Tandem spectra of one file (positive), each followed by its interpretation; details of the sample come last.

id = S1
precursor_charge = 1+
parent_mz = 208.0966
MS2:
120.081  100 C8H10N+ (C3H4O3 lost)
166.086  34 C9H12NO2+ (C2H2O lost)
162.091  15 C10H12NO+ (CH2O2 lost)
84.960  7
143.996  4
$$$$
Tentatively N-acetylphenylalanine, CC(=O)NC(Cc1ccccc1)C(=O)O (C11H13NO3, [M+H]+). Class: Carboxylic acids and derivatives. Retention time: 67.9 min.
Ranked candidates for C11H13NO3 [M+H]+: 0.61 N-acetylphenylalanine, CC(=O)NC(Cc1ccccc1)C(=O)O; 0.39 something else

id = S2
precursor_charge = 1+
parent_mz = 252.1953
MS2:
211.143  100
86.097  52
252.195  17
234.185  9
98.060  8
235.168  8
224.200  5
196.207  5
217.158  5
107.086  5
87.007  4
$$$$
Ion formula probably C15H26NO2+. Some main peaks are unassigned, so the spectrum may be mixed. Retention time: 67.9 min.

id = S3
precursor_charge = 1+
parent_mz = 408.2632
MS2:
408.264  100 C25H34N3O2+ precursor
376.238  56 C24H30N3O+ (CH4O lost)
161.071  48 C9H9N2O+
393.239  9
268.108  4 C15H14N3O2+
391.235  4 C25H31N2O2+ (NH3 lost)
175.086  4 C10H11N2O+
319.168  3 C22H23O2+ (C3H11N3 lost)
351.190  3
350.183  3 C21H24N3O2+ (C4H10 lost)
275.788  3
303.245  3
99.990  3
55.030  2 C2H3N2+
$$$$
Ion formula probably C25H34N3O2+. A better scan would help confirm this. Retention time: 67.9 min.
Ranked candidates for C25H33N3O2 [M+H]+: 0.12 CCC(O)CC1CCCCCCc2cc1c(C=C1N=C(c3ccc[nH]3)C=C1OC)[nH]2; 0.88 something else

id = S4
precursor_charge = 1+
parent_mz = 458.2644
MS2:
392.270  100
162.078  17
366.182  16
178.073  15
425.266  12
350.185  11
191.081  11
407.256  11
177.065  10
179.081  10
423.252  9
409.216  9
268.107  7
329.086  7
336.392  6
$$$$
Ion formula probably C25H36N3O5+. A better scan would help confirm this. Retention time: 67.9 min.

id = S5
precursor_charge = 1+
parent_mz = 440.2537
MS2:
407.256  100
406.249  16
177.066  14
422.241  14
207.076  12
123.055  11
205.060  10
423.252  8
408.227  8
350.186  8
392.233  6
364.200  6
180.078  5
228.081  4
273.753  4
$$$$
Neutral losses: H2O to 422.241. Candidate ion formulas, none certain: C25H34N3O4+ (score 0.72, explains 96%). If right, neutral C25H33N3O4, [M+H]+. Under C25H34N3O4+: assigned ions: 422.241 C25H32N3O3+, 408.227 C24H30N3O3+, 392.233 C24H30N3O2+, 364.200 C22H26N3O2+, 350.186 C21H24N3O2+, 228.081 C17H10N+, 207.076 C10H11N2O3+, 205.060 C10H9N2O3+, 177.066 C9H9N2O2+, 123.055 C6H7N2O+. Retention time: 67.9 min.

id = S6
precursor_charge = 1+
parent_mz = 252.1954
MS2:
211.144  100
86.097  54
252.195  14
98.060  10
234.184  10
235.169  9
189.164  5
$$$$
Ion formula C15H26NO2+; adduct and structure open. Some main peaks are unassigned, so the spectrum may be mixed. Retention time: 67.9 min.

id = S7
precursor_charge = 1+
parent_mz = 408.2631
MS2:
408.264  100 C25H34N3O2+ precursor
376.237  57 C24H30N3O+ (CH4O lost)
161.071  49 C9H9N2O+
393.240  9
391.235  6 C25H31N2O2+ (NH3 lost)
175.086  4 C10H11N2O+
348.240  3 C23H30N3+ (C2H4O2 lost)
319.165  3
360.218  3
398.021  3
268.108  2 C15H14N3O2+
199.013  2
$$$$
Ion formula probably C25H34N3O2+. A better scan would help confirm this. Retention time: 67.9 min.
Ranked candidates for C25H33N3O2 [M+H]+: 0.12 CCC(O)CC1CCCCCCc2cc1c(C=C1N=C(c3ccc[nH]3)C=C1OC)[nH]2; 0.88 something else

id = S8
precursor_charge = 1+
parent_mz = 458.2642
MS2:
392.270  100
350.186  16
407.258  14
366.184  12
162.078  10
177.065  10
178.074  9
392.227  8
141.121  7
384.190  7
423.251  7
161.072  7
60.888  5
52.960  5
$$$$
Ion formula probably C25H36N3O5+. A better scan would help confirm this. Retention time: 67.9 min.

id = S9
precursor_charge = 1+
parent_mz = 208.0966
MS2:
120.081  100 C8H10N+ (C3H4O3 lost)
166.086  26 C9H12NO2+ (C2H2O lost)
162.090  11 C10H12NO+ (CH2O2 lost)
84.960  7
$$$$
Tentatively N-acetylphenylalanine, CC(=O)NC(Cc1ccccc1)C(=O)O (C11H13NO3, [M+H]+). Class: Carboxylic acids and derivatives. Retention time: 68.0 min.
Ranked candidates for C11H13NO3 [M+H]+: 0.61 N-acetylphenylalanine, CC(=O)NC(Cc1ccccc1)C(=O)O; 0.39 something else

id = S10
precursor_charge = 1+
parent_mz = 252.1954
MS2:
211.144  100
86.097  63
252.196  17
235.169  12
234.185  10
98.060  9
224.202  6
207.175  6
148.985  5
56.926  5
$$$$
Ion formula probably C15H26NO2+. Retention time: 68.0 min.

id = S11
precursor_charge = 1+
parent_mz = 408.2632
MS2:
408.263  100 C25H34N3O2+ precursor
376.237  63 C24H30N3O+ (CH4O lost)
161.070  44 C9H9N2O+
393.240  9
391.238  6 C25H31N2O2+ (NH3 lost)
91.884  4
319.164  4
268.105  3 C15H14N3O2+
400.834  3
$$$$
Ion formula probably C25H34N3O2+. A better scan would help confirm this. Retention time: 68.0 min.
Ranked candidates for C25H33N3O2 [M+H]+: 0.12 CCC(O)CC1CCCCCCc2cc1c(C=C1N=C(c3ccc[nH]3)C=C1OC)[nH]2; 0.88 something else

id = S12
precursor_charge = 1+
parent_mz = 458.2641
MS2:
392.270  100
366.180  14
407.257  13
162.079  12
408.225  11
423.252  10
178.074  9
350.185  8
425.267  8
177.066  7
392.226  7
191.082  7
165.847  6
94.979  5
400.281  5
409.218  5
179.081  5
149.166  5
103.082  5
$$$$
Ion formula probably C25H36N3O5+. A better scan would help confirm this. Retention time: 68.0 min.

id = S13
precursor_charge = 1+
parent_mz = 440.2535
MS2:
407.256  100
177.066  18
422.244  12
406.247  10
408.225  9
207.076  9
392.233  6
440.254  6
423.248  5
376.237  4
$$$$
Neutral losses: H2O to 422.244. Candidate ion formulas, none certain: C25H34N3O4+ (score 0.74, explains 95%). If right, neutral C25H33N3O4, [M+H]+. Under C25H34N3O4+: main product ions: 422.244 C25H32N3O3+, 408.225 C24H30N3O3+, 392.233 C24H30N3O2+, 376.237 C24H30N3O+, 207.076 C10H11N2O3+, 177.066 C9H9N2O2+. Retention time: 68.0 min.

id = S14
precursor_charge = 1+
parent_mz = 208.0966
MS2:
120.081  100 C8H10N+ (C3H4O3 lost)
166.086  30 C9H12NO2+ (C2H2O lost)
162.090  12 C10H12NO+ (CH2O2 lost)
84.960  10
143.996  4
$$$$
[M+H]+ of C11H13NO3; probably N-acetylphenylalanine, CC(=O)NC(Cc1ccccc1)C(=O)O or a near isomer. Retention time: 68.0 min.
Ranked candidates for C11H13NO3 [M+H]+: 0.46 N-acetylphenylalanine, CC(=O)NC(Cc1ccccc1)C(=O)O; 0.54 something else

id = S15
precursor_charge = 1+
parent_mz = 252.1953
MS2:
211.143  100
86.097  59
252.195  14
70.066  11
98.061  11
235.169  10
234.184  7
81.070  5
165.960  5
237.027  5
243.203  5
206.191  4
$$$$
Ion formula C15H26NO2+; adduct and structure open. Some main peaks are unassigned, so the spectrum may be mixed. Retention time: 68.0 min.

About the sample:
Organism or sample type: Streptomyces coelicolor
Mass spectrometer: Diones UltiMate 3000
Study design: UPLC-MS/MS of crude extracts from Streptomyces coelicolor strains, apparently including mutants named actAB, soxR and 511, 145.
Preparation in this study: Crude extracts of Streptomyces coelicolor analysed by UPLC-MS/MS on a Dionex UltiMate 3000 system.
Data set: Streptomyces data August 2019
Repository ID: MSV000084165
